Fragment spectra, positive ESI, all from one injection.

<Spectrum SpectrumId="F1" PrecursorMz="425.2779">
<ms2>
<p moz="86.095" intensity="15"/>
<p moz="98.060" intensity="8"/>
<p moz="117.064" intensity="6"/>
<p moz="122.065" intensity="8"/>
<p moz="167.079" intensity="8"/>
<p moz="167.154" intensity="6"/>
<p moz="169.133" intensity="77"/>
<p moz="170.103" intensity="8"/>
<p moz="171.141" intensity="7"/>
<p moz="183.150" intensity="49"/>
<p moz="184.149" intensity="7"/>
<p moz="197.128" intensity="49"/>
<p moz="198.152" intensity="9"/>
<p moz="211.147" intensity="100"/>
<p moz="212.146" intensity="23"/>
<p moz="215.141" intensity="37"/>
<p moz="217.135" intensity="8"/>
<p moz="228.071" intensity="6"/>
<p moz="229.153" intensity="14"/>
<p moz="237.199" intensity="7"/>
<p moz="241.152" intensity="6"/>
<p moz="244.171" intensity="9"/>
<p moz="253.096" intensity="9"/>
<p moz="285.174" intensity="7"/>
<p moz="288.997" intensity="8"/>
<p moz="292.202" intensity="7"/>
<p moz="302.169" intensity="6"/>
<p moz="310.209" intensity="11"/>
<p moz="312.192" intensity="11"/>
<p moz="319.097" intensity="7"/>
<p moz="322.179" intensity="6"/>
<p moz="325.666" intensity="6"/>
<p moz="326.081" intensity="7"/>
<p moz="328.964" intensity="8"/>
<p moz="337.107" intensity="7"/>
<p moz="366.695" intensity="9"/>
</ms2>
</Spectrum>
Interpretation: Likely formula C21H36N4O5 ([M+H]+, ion C21H37N4O5+). This scan alone may not settle the call. Retention time: 2.4 min.
Assigned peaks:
86.095 C5H12N+
98.060 C5H8NO+
117.064 C4H9N2O2+
167.154 C10H19N2+
169.133 C9H17N2O+
183.150 C10H19N2O+
197.128 C10H17N2O2+
211.147 C16H19+
217.135 C13H17N2O+
229.153 C11H21N2O3+
244.171 C16H22NO+
253.096 C10H13N4O4+
292.202 C16H26N3O2+
302.169 C13H24N3O5+
310.209 C16H28N3O3+
312.192 C15H26N3O4+
Ranked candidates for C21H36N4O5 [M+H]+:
CC(C)CC(N)C(=O)N1CCCC1C(=O)NC(C(=O)N1CCCC1C(=O)O)C(C)C (in silico), p=0.13
CCC(C)C(N)C(=O)N1CCCC1C(=O)NC(C(=O)N1CCCC1C(=O)O)C(C)C (in silico), p=0.04
other, p=0.83

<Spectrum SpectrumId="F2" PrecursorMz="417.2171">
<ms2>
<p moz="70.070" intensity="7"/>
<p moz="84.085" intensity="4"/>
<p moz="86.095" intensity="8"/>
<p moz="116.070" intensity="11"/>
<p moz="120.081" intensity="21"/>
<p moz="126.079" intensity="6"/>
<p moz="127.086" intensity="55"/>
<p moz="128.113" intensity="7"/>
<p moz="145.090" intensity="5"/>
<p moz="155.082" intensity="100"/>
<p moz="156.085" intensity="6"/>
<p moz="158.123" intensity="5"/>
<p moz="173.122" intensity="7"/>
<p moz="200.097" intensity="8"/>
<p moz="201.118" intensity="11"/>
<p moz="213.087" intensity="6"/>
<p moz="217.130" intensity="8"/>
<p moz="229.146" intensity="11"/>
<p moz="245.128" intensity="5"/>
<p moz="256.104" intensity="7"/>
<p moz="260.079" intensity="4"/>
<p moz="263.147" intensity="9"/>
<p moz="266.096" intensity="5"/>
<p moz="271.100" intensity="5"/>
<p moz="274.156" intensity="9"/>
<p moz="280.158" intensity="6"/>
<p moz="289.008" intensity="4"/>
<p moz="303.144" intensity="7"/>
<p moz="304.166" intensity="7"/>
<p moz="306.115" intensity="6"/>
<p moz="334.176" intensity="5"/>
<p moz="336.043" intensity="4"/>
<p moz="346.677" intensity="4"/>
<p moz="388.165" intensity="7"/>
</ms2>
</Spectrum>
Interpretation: Likely formula C21H28N4O5 ([M+H]+, ion C21H29N4O5+). This scan alone may not settle the call. Retention time: 2.4 min.
Assigned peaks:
86.095 C5H12N+
116.070 C5H10NO2+
120.081 C8H10N+
127.086 C6H11N2O+
155.082 C7H11N2O2+
213.087 C9H13N2O4+
217.130 C8H17N4O3+
229.146 C13H17N4+
245.128 C14H17N2O2+
303.144 C15H19N4O3+
304.166 C16H22N3O3+
306.115 C19H16NO3+
334.176 C17H24N3O4+ (loss of C4H5NO)
Ranked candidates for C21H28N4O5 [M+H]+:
NC(Cc1ccccc1)C(=O)N1CCCC1C(=O)NCC(=O)N1CCCC1C(=O)O, p=0.08
O=C(CNC(=O)C1CCCN1)NC(Cc1ccccc1)C(=O)N1CCCC1C(=O)O (in silico), p=0.04
NCC(=O)N1CCCC1C(=O)NC(Cc1ccccc1)C(=O)N1CCCC1C(=O)O (in silico), p=0.03
other, p=0.85

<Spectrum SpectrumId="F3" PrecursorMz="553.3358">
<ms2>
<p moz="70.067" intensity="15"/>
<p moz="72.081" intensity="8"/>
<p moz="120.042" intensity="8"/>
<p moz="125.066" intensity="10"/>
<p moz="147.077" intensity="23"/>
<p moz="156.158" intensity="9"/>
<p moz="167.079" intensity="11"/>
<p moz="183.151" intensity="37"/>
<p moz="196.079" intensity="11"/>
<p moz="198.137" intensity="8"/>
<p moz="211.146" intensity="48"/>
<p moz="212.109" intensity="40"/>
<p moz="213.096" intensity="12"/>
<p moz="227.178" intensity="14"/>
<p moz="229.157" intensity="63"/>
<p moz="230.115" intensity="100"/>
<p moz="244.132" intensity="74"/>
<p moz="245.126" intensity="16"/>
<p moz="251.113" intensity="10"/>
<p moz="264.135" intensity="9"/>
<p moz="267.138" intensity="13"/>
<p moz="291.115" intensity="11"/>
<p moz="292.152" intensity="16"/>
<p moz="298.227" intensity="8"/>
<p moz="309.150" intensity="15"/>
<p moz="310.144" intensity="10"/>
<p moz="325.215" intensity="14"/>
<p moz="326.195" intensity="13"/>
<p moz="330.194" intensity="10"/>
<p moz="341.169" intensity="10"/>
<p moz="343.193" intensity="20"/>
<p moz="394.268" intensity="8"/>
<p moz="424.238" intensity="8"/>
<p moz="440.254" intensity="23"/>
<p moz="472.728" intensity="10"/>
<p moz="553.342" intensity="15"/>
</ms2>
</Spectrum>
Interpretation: Likely formula C26H44N6O7 ([M+H]+, ion C26H45N6O7+). This scan alone may not settle the call. Retention time: 2.3 min.
Assigned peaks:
70.067 C4H8N+
72.081 C4H10N+
147.077 C5H11N2O3+
183.151 C10H19N2O+
212.109 C14H14NO+
309.150 C9H21N6O6+
341.169 C16H25N2O6+
424.238 C23H30N5O3+
Ranked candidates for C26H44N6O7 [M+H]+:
CC(C)CC(N)C(=O)N1CCCC1C(=O)NC(C(=O)N1CCCC1C(=O)NC(CCC(N)=O)C(=O)O)C(C)C, p=0.27
CCC(C)C(N)C(=O)N1CCCC1C(=O)NC(C(=O)N1CCCC1C(=O)NC(CCC(N)=O)C(=O)O)C(C)C (in silico), p=0.06
other, p=0.67

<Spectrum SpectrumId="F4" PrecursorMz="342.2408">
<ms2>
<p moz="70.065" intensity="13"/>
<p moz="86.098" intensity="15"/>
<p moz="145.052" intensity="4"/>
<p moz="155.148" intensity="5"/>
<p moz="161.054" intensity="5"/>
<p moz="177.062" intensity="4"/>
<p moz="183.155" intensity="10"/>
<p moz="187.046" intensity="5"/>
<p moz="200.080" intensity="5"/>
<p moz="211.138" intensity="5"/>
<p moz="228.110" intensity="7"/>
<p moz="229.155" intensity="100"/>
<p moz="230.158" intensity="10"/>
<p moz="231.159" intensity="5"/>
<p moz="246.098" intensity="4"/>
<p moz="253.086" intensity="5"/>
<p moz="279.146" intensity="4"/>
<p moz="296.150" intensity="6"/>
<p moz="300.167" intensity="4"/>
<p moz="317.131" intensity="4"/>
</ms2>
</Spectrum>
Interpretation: [M+H]+ of C17H31N3O4; a weak lead is diprotin A, CCC(C)C(N)C(=O)N1CCCC1C(=O)NC(C(=O)O)C(C)CC or something close to it. Retention time: 2.3 min.
Assigned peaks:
70.065 C4H8N+
86.098 C5H12N+
161.054 C5H9N2O4+
229.155 C11H21N2O3+
Ranked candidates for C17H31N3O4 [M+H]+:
diprotin A, CCC(C)C(N)C(=O)N1CCCC1C(=O)NC(C(=O)O)C(C)CC, p=0.34
Leu-Pro-Ile, CCC(C)C(NC(=O)C1CCCN1C(=O)C(N)CC(C)C)C(=O)O, p=0.05
Ile-Pro-Leu, CCC(C)C(N)C(=O)N1CCCC1C(=O)NC(CC(C)C)C(=O)O, p=0.05
CCC(C)C(NC(=O)C1CCCN1C(=O)C(NC)C(C)C)C(=O)O (in silico), p=0.03
other, p=0.53

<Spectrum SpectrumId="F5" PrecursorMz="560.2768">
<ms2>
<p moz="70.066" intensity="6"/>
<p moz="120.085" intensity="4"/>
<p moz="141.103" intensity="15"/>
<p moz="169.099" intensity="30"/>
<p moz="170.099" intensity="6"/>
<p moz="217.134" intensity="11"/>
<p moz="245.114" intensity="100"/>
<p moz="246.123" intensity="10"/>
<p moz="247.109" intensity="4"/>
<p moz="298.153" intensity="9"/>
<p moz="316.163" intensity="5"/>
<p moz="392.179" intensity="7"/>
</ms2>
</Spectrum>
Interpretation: Likely CC(N)C(=O)N1CCCC1C(=O)NC(Cc1ccccc1)C(=O)N1CCCC1C(=O)NC(CCC(=O)O)C(=O)O or a close isomer (C27H37N5O8, [M+H]+). Retention time: 2.3 min.
Assigned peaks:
70.066 C4H8N+
141.103 C7H13N2O+
169.099 C8H13N2O2+
217.134 C13H17N2O+
245.114 C10H17N2O5+
246.123 C13H16N3O2+
Ranked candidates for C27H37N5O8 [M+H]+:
CC(N)C(=O)N1CCCC1C(=O)NC(Cc1ccccc1)C(=O)N1CCCC1C(=O)NC(CCC(=O)O)C(=O)O, p=0.75
other, p=0.25

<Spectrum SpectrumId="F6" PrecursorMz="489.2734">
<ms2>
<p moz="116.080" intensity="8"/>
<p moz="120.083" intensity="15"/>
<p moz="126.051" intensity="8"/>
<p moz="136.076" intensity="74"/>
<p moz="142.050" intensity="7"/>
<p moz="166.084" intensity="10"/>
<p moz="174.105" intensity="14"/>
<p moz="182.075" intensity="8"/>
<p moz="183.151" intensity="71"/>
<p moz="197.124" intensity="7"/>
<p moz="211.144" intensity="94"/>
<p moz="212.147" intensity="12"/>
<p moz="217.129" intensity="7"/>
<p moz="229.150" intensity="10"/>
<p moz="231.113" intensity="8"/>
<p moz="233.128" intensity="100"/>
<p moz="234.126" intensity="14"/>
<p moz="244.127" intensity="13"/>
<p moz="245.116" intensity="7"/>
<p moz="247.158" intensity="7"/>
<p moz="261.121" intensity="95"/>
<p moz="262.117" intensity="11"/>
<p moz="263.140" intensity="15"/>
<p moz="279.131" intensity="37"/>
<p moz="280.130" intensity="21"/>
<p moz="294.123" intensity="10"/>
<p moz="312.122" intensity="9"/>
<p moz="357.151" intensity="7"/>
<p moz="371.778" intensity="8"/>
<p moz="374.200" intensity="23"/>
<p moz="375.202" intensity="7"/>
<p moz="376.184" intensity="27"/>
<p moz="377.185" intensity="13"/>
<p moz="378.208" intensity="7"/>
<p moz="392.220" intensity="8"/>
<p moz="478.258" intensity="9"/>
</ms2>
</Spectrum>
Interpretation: [M+H]+ of C25H36N4O6; a weak lead is CC(C)CC(N)C(=O)N1CCCC1C(=O)NC(Cc1ccc(O)cc1)C(=O)N1CCCC1C(=O)O or something close to it. This scan alone may not settle the call. Retention time: 2.4 min.
Assigned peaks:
116.080 C4H10N3O+
136.076 C8H10NO+
142.050 C6H8NO3+
183.151 C10H19N2O+
197.124 C5H17N4O4+
211.144 C11H19N2O2+
217.129 C8H17N4O3+
231.113 C13H15N2O2+
233.128 C13H17N2O2+
244.127 C10H18N3O4+
245.116 C15H17O3+
247.158 C13H19N4O+
262.117 C13H16N3O3+
263.140 C14H19N2O3+
357.151 C18H21N4O4+
376.184 C19H26N3O5+
378.208 C24H28NO3+
392.220 C20H30N3O5+ (loss of C5H7NO)
Ranked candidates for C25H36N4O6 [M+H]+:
CC(C)CC(N)C(=O)N1CCCC1C(=O)NC(Cc1ccc(O)cc1)C(=O)N1CCCC1C(=O)O, p=0.27
CCC(C)C(N)C(=O)N1CCCC1C(=O)NC(Cc1ccc(O)cc1)C(=O)N1CCCC1C(=O)O (in silico), p=0.04
other, p=0.69

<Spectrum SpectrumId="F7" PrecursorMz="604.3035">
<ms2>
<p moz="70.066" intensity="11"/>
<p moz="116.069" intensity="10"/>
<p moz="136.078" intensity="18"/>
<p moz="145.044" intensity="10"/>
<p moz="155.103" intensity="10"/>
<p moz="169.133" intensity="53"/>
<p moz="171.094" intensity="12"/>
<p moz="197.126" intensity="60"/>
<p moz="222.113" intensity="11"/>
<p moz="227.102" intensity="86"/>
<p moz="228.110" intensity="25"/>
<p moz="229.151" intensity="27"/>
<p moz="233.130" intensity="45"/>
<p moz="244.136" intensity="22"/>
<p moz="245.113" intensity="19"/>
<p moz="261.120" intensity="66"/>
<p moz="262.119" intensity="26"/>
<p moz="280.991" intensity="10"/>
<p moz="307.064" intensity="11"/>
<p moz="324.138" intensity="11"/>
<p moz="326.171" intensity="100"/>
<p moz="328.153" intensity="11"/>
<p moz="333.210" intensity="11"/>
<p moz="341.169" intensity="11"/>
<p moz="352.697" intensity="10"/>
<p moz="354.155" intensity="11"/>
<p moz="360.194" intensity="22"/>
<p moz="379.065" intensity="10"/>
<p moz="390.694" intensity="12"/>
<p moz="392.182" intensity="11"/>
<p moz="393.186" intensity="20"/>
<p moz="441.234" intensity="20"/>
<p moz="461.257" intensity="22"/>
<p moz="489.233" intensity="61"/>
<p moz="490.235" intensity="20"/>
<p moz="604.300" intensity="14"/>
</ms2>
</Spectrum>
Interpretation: Likely formula C29H41N5O9 ([M+H]+, ion C29H42N5O9+). Retention time: 2.3 min.
Assigned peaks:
70.066 C4H8N+
169.133 C9H17N2O+
222.113 C12H16NO3+
227.102 C10H15N2O4+
245.113 C10H17N2O5+
261.120 C9H17N4O5+
262.119 C13H16N3O3+
326.171 C15H24N3O5+
489.233 C24H33N4O7+
604.300 C29H42N5O9+ precursor
Ranked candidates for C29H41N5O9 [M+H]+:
beta-casochemotide-1, CC(C)C(NC(=O)C1CCCN1C(=O)C(N)Cc1ccc(O)cc1)C(=O)NC(CCC(=O)O)C(=O)N1CCCC1C(=O)O, p=0.39
other, p=0.61

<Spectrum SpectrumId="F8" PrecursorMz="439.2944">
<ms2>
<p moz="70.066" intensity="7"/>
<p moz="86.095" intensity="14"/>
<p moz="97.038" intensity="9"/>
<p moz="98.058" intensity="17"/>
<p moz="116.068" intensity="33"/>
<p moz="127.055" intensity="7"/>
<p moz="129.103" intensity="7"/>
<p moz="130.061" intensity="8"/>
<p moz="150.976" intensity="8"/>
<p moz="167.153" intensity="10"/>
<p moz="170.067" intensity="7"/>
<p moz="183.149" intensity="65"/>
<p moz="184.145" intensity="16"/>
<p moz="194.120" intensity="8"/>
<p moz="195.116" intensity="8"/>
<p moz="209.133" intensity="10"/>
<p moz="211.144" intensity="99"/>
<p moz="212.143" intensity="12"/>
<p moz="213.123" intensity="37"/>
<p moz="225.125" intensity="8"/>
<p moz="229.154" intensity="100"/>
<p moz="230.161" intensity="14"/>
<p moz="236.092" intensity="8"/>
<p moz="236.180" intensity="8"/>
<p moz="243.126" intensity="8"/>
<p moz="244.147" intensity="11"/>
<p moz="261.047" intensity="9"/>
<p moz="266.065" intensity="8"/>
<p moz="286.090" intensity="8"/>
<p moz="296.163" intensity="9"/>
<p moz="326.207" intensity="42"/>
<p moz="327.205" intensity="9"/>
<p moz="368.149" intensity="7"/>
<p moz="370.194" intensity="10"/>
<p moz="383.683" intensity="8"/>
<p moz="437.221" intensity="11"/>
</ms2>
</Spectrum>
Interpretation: Likely formula C22H38N4O5 ([M+H]+, ion C22H39N4O5+). This scan alone may not settle the call. Retention time: 2.3 min.
Assigned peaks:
70.066 C4H8N+
86.095 C5H12N+
97.038 C4H5N2O+
127.055 C10H7+
129.103 C6H13N2O+
130.061 C4H8N3O2+
167.153 C10H19N2+
183.149 C10H19N2O+
184.145 C9H18N3O+
195.116 C15H15+
209.133 C16H17+
211.144 C11H19N2O2+
212.143 C15H18N+
213.123 C10H17N2O3+
229.154 C11H21N2O3+
236.092 C12H14NO4+
326.207 C16H28N3O4+
Ranked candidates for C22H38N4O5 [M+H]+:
CCC(C)C(N)C(=O)N1CCCC1C(=O)NC(CC(C)C)C(=O)N1CCCC1C(=O)O (in silico), p=0.06
CC(C)CC(N)C(=O)N1CCCC1C(=O)NC(CC(C)C)C(=O)N1CCCC1C(=O)O (in silico), p=0.05
CCC(C)C(NC(=O)C1CCCN1C(=O)C(N)CC(C)C)C(=O)N1CCCC1C(=O)O (in silico), p=0.03
other, p=0.86

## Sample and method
Organism: Pseudomonas aeruginosa
Mass spectrometer: microTOF LC
Extract: ethyl acetate/methanol
Strain: PA14
Genotype: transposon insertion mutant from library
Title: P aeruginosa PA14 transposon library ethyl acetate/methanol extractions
